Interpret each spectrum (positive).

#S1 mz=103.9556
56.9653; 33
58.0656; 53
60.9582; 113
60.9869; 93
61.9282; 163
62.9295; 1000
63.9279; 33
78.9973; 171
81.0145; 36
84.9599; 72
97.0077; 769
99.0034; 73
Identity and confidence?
Likely inorganic or metal-containing ion. This scan alone may not settle the call. tR 718 s.

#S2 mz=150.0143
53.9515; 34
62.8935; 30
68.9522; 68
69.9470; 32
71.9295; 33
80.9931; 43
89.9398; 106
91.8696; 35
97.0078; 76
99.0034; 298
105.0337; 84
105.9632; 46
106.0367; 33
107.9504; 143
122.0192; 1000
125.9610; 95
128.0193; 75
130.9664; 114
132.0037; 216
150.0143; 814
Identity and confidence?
Mass differences fit H2O to 132.0037, CO to 122.0192. tR 115 s.

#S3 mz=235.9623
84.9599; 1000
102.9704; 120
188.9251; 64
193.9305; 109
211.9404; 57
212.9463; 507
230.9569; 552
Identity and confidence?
Likely inorganic or metal-containing ion. tR 723 s.

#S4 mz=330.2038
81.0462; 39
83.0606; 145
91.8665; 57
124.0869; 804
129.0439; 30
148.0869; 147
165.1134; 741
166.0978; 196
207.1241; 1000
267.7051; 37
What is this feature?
No confident match or formula. tR 710 s.

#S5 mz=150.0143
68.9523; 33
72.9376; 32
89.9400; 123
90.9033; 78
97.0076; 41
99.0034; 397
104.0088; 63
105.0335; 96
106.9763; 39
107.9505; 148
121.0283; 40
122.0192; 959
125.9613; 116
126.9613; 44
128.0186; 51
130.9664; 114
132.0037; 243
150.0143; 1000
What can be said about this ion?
Mass differences fit H2O to 132.0037, CO to 122.0192. tR 73 s.

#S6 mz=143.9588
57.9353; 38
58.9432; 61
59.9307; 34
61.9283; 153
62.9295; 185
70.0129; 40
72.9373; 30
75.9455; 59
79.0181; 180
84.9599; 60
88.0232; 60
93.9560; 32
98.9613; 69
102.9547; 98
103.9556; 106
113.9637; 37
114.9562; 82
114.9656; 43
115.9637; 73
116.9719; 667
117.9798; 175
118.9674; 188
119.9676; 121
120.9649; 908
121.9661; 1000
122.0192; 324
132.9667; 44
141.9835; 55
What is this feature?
Likely inorganic or metal-containing ion. tR 717 s.

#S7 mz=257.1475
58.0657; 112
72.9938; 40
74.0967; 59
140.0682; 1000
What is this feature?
Ion formula probably C10H22N2NaO4+. This scan alone may not settle the call. tR 374 s.
Assigned peaks: 140.0682 = C5H11NNaO2+ | 74.0967 = C4H12N+ | 58.0657 = C3H8N+

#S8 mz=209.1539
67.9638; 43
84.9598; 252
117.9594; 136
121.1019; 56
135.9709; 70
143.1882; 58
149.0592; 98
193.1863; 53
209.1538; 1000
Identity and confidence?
Likely inorganic or metal-containing ion. This scan alone may not settle the call. tR 373 s.

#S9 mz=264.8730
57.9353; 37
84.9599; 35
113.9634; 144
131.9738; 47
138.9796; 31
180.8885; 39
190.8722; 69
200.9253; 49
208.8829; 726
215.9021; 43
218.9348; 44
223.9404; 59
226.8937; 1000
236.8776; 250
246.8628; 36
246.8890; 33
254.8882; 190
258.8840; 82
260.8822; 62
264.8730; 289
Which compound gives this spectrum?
Likely inorganic or metal-containing ion. tR 718 s.

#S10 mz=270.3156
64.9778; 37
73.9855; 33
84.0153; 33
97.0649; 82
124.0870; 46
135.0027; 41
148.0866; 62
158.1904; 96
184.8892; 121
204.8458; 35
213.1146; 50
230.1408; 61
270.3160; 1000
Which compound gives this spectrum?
Ion formula probably C18H40N+. tR 708 s.

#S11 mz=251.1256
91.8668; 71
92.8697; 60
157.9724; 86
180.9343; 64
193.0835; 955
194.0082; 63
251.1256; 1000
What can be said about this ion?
Ion formula probably C12H20NaO4+. tR 565 s.
Assigned peaks: 251.1256 = precursor | 193.0835 = C9H14NaO3+ (loss of C3H6O)

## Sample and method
MS platform: Q Exactive
Study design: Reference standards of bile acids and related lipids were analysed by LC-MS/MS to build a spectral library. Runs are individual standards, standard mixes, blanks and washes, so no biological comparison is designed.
Run details: method: C18 reverse phase, positive ESI, Q Exactive; material: taurodeoxycholic acid; run type: standard
Dataset: ONR Primary Bile acids
Tags: GNPS, Metabolomics, Bile acids
MassIVE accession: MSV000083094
